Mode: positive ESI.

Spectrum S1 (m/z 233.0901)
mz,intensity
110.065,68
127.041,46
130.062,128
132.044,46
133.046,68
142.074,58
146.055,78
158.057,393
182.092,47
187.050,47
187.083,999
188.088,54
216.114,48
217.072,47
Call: Best ion formula, uncertain: C12H13N2O3+. This scan alone may not settle the call. RT 0.7 min.

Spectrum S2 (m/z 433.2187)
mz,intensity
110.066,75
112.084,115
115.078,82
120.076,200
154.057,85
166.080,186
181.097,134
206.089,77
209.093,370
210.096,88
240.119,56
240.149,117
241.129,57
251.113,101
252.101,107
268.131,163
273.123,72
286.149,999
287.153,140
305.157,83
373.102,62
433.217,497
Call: Likely formula C20H28N6O5 ([M+H]+, ion C20H29N6O5+). Class: Polypeptides. This scan alone may not settle the call. RT 2.4 min.
Candidates, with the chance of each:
- N=C(N)NCCCC(NC(=O)C1CCC(=O)N1)C(=O)NC(Cc1ccccc1)C(=O)O as [M+H]+ (in silico): 0.12
- Glu-Arg-Phe, NC(N)=NCCCC(NC(=O)C(N)CCC(=O)O)C(=O)NC(Cc1ccccc1)C(=O)O as [M+H-H2O]+: 0.04
- something else: 0.84

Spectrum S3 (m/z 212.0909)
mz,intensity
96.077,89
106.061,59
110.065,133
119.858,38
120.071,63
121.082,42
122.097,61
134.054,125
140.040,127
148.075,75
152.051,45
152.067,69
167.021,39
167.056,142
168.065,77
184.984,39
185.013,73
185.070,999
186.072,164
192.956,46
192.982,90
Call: Best ion formula, uncertain: C10H14NO4+. This scan alone may not settle the call. RT 2.5 min.

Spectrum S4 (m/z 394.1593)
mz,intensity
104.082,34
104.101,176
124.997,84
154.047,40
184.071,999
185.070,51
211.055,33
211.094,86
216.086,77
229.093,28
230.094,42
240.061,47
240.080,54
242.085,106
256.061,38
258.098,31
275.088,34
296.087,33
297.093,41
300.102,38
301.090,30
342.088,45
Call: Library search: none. Tentative formulas, best first: C18H24N3O7+ (81% of fragment height). RT 2.7 min.

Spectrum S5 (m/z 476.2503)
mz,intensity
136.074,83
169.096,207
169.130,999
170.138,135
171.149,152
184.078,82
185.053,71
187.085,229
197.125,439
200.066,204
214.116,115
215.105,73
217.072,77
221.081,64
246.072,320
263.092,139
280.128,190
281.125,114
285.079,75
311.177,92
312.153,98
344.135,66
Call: Best ion formula, uncertain: C26H38NO5S+. This scan alone may not settle the call. RT 2.8 min.

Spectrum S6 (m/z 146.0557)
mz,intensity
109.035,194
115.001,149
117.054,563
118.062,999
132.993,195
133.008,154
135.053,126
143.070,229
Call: Best ion formula, uncertain: C7H9NNaO+. This scan alone may not settle the call. RT 3.2 min.

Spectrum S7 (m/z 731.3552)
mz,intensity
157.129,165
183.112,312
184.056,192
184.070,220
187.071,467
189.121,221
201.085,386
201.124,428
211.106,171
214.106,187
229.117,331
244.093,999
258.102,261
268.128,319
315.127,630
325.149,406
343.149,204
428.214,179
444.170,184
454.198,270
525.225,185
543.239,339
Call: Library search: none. Formula: undetermined. RT 3.2 min.

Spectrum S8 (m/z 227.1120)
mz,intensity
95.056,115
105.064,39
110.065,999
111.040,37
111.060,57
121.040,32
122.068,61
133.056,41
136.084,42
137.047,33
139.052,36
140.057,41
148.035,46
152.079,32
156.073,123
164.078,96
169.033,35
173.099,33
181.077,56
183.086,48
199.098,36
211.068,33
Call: Ion formula C9H15N4O3+; adduct and structure open. This scan alone may not settle the call. Much of the strong signal is not assigned to this ion. RT 3.3 min.

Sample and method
Source given for the study: animalia
Instrument: maXis
Preparation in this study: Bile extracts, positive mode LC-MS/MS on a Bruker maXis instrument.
Material: bile
Method: positive mode LC-MS/MS, maXis
Dataset: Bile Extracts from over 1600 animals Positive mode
